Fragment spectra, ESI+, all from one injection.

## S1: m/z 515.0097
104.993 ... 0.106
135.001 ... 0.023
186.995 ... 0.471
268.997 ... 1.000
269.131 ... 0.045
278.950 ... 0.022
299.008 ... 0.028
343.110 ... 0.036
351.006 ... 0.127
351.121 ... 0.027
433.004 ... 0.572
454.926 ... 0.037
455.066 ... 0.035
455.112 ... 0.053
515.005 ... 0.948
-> Likely salt cluster ion: C12H18O12Na7+. Observed at 0.4 min.

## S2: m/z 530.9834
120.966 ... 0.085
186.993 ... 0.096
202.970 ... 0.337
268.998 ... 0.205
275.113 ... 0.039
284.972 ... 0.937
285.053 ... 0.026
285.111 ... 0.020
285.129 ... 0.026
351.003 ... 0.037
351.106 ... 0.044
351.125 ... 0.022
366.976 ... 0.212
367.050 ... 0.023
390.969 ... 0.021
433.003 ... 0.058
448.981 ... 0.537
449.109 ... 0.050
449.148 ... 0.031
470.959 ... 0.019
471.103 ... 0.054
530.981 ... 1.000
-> Reads as inorganic or metal-containing ion. Observed at 0.4 min.

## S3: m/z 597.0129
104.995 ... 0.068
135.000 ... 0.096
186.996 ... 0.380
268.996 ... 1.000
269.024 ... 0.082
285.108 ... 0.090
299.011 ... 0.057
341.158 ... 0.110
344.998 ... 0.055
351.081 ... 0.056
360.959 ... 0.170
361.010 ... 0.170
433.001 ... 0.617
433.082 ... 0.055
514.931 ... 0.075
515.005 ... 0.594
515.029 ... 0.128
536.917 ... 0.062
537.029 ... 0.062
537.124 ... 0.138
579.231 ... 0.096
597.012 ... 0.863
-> Likely salt cluster ion: C14H21O14Na8+. Observed at 0.4 min.

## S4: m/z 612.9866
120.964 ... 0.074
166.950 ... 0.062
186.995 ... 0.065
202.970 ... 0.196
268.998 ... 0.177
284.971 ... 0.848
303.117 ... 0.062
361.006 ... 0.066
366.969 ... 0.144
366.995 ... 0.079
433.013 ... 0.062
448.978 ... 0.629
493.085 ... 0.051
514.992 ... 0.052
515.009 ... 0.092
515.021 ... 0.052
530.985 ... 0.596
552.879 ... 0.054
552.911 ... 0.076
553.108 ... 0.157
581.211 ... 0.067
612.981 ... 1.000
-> Reads as inorganic or metal-containing ion. Observed at 0.4 min.

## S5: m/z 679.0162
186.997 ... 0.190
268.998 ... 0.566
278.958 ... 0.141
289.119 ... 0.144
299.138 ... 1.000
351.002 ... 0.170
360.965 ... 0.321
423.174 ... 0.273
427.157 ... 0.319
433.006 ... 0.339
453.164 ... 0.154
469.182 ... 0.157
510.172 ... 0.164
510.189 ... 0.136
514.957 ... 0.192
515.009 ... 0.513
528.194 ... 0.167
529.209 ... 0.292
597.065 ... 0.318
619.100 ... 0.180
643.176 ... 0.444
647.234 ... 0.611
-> Likely salt cluster ion: C16H24O16Na9+. This scan alone may not settle the call. Observed at 0.4 min.

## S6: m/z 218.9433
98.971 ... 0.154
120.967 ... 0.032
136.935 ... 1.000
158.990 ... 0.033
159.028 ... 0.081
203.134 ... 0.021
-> Reads as inorganic or metal-containing ion. Observed at 0.4 min.

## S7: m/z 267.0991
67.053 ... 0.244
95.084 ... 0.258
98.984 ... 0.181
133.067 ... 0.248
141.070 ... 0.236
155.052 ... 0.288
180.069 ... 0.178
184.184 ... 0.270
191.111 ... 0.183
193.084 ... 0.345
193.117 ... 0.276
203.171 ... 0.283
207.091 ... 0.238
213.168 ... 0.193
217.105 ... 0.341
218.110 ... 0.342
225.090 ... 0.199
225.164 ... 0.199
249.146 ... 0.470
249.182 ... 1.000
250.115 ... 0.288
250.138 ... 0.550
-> Losses from the precursor: C2H2O to 225.090. By mass alone: 141.070 C11H9+. Observed at 0.4 min.

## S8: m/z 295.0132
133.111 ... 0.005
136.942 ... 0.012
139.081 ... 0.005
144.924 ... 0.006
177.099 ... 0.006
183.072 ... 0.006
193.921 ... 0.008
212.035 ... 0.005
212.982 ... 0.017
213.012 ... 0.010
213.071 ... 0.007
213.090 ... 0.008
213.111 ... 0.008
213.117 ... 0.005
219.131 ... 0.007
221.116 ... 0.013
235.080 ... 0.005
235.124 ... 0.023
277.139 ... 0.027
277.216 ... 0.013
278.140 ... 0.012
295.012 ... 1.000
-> Reads as inorganic or metal-containing ion. This scan alone may not settle the call. Observed at 0.4 min.

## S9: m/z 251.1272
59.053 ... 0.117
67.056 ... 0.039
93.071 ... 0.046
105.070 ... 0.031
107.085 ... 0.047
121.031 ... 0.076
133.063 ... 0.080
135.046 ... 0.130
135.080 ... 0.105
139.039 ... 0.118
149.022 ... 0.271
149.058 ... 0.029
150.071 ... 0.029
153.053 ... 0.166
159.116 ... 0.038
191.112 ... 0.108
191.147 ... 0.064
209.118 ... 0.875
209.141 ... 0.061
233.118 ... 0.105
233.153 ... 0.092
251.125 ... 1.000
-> Losses from the precursor: H2O to 233.118, C2H2O to 209.118. By mass alone: 107.085 C8H11+, 93.071 C7H9+. Observed at 0.5 min.

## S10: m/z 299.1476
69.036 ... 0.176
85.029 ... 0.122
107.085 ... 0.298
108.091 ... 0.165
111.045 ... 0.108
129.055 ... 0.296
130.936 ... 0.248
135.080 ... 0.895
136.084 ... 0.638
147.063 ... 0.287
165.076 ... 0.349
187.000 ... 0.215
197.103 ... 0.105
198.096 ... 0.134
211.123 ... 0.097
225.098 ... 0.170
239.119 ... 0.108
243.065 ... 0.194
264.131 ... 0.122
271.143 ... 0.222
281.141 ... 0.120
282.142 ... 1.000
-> By mass alone: 107.085 C8H11+, 85.029 C4H5O2+. Observed at 0.5 min.

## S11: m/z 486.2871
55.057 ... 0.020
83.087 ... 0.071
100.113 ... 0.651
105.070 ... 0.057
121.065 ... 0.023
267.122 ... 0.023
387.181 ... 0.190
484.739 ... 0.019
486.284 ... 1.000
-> By mass alone: 105.070 C8H9+, 100.113 C6H14N+. Tentative formulas, best first: C28H40NO6+ 0.11. Observed at 0.5 min.

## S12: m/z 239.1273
59.051 ... 0.072
77.042 ... 0.063
84.084 ... 0.020
105.033 ... 0.530 [C7H5O+]
110.025 ... 0.030
117.092 ... 0.029
123.045 ... 0.029
123.079 ... 0.030
127.050 ... 0.060
152.070 ... 0.022
155.043 ... 0.029
157.144 ... 0.050
163.075 ... 1.000 [C10H11O2+ (loss of C3H8O2)]
169.099 ... 0.023
170.084 ... 0.033
179.146 ... 0.024
197.093 ... 0.075
221.115 ... 0.024
221.155 ... 0.031
-> Likely formula C13H18O4 ([M+H]+, ion C13H19O4+). Class: Benzene and substituted derivatives. This scan alone may not settle the call. Observed at 0.5 min.
Structure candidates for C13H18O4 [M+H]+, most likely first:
  1-(2-hydroxypropoxy)propan-2-yl benzoate, CC(O)COCC(C)OC(=O)c1ccccc1 (0.30)
  3-(3-hydroxypropoxy)propyl benzoate, O=C(OCCCOCCCO)c1ccccc1 (0.11)
  2-(2-hydroxypropoxy)propyl benzoate, CC(O)COC(C)COC(=O)c1ccccc1 (0.05)
  1-(1-hydroxypropan-2-yloxy)propan-2-yl benzoate, CC(CO)OCC(C)OC(=O)c1ccccc1 (0.05)
  2-(1-hydroxypropan-2-yloxy)propyl benzoate, CC(CO)OC(C)COC(=O)c1ccccc1 (0.03)
  not listed (0.46)

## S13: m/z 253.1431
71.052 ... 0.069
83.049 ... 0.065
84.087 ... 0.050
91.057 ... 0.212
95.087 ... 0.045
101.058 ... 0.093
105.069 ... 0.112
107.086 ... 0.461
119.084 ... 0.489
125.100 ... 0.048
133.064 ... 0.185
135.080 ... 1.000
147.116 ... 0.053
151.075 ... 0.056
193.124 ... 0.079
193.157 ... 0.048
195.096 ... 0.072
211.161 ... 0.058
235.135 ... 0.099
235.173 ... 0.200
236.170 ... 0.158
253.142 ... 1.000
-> Losses from the precursor: C6H10O4 to 107.086. By mass alone: 107.086 C8H11+. Observed at 0.5 min.

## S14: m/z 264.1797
55.021 ... 0.185
59.052 ... 0.128
73.030 ... 0.043
91.054 ... 0.041 [C7H7+]
95.049 ... 0.036
102.970 ... 0.021
113.060 ... 0.930 [C6H9O2+]
117.092 ... 0.074 [C6H13O2+]
131.071 ... 0.091 [C6H11O3+]
139.075 ... 0.149 [C8H11O2+]
155.017 ... 0.057
157.085 ... 0.147
162.995 ... 0.022
171.100 ... 0.025
175.133 ... 0.046 [C9H19O3+ (loss of C3H7NO2)]
189.114 ... 0.053
222.157 ... 0.023
229.145 ... 0.112 [C12H21O4+ (loss of H2O + NH3)]
246.185 ... 0.027
247.078 ... 0.247
247.155 ... 1.000 [C12H23O5+ (loss of NH3)]
264.181 ... 0.305 [precursor]
-> Likely formula C12H22O5 ([M+NH4]+, ion C12H26NO5+). Observed at 0.5 min.

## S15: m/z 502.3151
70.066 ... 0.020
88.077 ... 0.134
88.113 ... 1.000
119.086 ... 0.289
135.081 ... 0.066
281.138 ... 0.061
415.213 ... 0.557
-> Tentative formulas, best first: C29H44NO6+ 0.67. If C29H44NO6+: main product ions: 415.213 C24H31O6+, 281.138 C15H21O5+, 135.081 C9H11O+, 119.086 C9H11+. Observed at 0.5 min.

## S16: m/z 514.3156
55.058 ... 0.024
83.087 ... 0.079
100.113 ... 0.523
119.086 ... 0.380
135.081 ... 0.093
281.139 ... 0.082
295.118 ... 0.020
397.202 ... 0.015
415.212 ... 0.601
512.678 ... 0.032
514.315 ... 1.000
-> By mass alone: 135.081 C9H11O+, 119.086 C9H11+. Observed at 0.5 min.

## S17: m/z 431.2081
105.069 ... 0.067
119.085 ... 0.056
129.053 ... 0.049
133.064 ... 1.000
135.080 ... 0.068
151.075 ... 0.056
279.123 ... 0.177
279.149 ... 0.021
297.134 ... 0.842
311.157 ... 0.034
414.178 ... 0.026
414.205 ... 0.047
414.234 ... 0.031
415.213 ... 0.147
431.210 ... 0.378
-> Likely formula C24H30O7 ([M+H]+, ion C24H31O7+). Observed at 0.5 min.

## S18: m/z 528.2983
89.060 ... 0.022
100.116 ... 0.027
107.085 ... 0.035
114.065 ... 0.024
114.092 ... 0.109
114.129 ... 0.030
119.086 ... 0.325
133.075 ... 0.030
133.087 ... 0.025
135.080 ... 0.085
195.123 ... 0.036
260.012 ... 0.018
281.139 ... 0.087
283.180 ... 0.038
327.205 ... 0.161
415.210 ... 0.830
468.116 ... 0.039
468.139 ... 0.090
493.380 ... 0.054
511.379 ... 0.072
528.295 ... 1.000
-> By mass alone: 119.086 C9H11+, 114.092 C6H12NO+. Observed at 0.6 min.

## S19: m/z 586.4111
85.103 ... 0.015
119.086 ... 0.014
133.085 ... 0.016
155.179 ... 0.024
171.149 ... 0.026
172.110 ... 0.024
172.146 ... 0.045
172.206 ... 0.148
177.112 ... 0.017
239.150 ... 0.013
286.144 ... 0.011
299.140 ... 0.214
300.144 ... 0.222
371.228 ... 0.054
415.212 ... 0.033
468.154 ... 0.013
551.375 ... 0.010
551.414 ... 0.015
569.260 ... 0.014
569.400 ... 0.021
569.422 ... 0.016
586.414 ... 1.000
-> By mass alone: 172.206 C11H26N+, 155.179 C11H23+, 119.086 C9H11+. Observed at 0.6 min.

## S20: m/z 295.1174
55.058 ... 0.042
77.040 ... 0.033
97.028 ... 0.037
105.071 ... 0.095 [C8H9+]
107.087 ... 0.058
109.028 ... 0.049 [C6H5O2+]
133.064 ... 1.000 [C9H9O+]
133.103 ... 0.043
149.024 ... 0.192 [C8H5O3+]
151.076 ... 0.073 [C9H11O2+]
172.140 ... 0.033
193.137 ... 0.035
204.109 ... 0.094
231.210 ... 0.038
249.220 ... 0.167
253.130 ... 0.050
259.206 ... 0.030
277.101 ... 0.063
277.111 ... 0.063
277.149 ... 0.042
277.218 ... 0.530
295.117 ... 0.595 [precursor]
-> Likely formula C15H18O6 ([M+H]+, ion C15H19O6+). This scan alone may not settle the call. Observed at 0.6 min.

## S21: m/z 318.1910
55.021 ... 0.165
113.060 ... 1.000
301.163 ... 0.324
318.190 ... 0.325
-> By mass alone: 113.060 C6H9O2+. Observed at 0.6 min.

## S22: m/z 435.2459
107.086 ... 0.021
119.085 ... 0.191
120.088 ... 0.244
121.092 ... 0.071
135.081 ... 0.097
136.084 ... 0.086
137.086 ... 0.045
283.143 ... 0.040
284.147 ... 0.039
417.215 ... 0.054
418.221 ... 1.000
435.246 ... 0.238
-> Losses from the precursor: NH3 to 418.221. By mass alone: 119.085 C9H11+. Observed at 0.6 min.

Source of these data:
Organism: Homo sapiens
Study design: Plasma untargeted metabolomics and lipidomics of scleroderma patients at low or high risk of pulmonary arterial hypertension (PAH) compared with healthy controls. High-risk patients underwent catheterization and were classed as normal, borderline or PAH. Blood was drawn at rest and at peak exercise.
Clinical group: healthy control
Method: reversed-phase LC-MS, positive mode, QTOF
Material: plasma
Treatment: peak exercise
Title: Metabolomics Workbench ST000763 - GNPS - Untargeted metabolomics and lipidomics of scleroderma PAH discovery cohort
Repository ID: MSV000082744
